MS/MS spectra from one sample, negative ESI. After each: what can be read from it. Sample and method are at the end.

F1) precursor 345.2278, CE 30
Big peaks, over 50%: m/z 59.014 [C2H3O2-]
Mid-size peaks, 10 to 50%: m/z 87.009 [C3H3O3-]; 103.935; 113.061 [C6H9O2-]; 191.178; 197.136; 210.195; 345.229 [C18H33O6- (precursor)]
Best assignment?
Tentative composition C18H33O6-. The spectrum may be mixed. Observed at 8.2 min.

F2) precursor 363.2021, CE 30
Big peaks, over 50%: m/z 59.014 [C2H3O2-]
Mid-size peaks, 10 to 50%: m/z 97.066 [C6H9O-]; 113.061 [C6H9O2-]; 157.757
Which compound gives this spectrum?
Tentative composition C17H31O8-. Observed at 8.2 min.

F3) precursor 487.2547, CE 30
Big peaks, over 50%: m/z 59.014 [C2H3O2-]; 311.296
Mid-size peaks, 10 to 50%: m/z 62.923
Identity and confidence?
Tentative composition C24H39O10-. A better scan would help confirm this. The spectrum may be mixed. Observed at 8.2 min.

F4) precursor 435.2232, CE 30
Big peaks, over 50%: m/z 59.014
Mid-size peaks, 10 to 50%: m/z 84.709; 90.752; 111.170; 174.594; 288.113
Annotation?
Ion formula C20H35O10-; adduct and structure open. A better scan would help confirm this. Much of the strong signal is not assigned to this ion. The spectrum may be mixed. Observed at 8.2 min.

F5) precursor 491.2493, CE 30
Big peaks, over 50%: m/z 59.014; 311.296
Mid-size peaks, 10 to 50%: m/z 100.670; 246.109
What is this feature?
Tentative composition C23H39O11-. A better scan would help confirm this. The spectrum may be mixed. Observed at 8.2 min.

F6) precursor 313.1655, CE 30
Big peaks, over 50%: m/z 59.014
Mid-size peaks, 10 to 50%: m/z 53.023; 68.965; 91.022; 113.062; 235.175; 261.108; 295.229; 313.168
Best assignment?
Tentative composition C16H25O6-. A better scan would help confirm this. The spectrum may be mixed. Observed at 8.2 min.

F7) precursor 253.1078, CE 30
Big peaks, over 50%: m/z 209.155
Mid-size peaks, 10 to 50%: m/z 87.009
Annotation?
Ion formula C13H17O5-; adduct and structure open. Another ion of the same compound would help confirm this. The spectrum may be mixed. Observed at 8.2 min.

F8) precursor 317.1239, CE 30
Big peaks, over 50%: m/z 59.014 [C2H3O2-]; 99.045 [C5H7O2-]
Mid-size peaks, 10 to 50%: m/z 57.035 [C3H5O-]; 87.009 [C3H3O3-]; 143.072 [C7H11O3-]; 153.012; 243.225; 257.140
What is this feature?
Tentative composition C14H21O8-. The spectrum may be mixed. Observed at 8.2 min.

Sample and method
Organism or sample type: Caenorhabditis elegans
Mass spectrometer: Thermo Orbitrap ID-X Tribrid
Genotype: wild type
Medium: NGM plates with OP50, 51 mM NaCl
Material: whole worms (day 1 adults)
Time: day 1 adult
Method: negative mode lipidomics, C18
Run details: sample source: C.Elegans tissue
Data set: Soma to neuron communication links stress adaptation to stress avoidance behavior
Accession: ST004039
